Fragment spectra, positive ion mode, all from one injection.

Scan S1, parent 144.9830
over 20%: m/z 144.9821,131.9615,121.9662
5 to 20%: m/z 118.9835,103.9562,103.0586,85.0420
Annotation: Tentative composition C5H2N2NaS+. A better scan would help confirm this. Some main peaks are unassigned, so the spectrum may be mixed. RT 9.8 min.

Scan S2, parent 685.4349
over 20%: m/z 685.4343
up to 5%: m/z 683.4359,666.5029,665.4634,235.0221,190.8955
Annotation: Tentative composition C42H63NaO4P+. This ion alone may not settle the call. RT 9.9 min.

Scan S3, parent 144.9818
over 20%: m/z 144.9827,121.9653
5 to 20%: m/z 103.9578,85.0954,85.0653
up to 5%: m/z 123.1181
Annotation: Tentative composition C5H2N2NaS+. A better scan would help confirm this. RT 9.9 min.

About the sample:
Organism: Homo sapiens
Instrument: maXis
Preparation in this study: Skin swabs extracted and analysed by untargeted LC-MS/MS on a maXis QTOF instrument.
Material: skin swab
Clinical group: psoriasis
Data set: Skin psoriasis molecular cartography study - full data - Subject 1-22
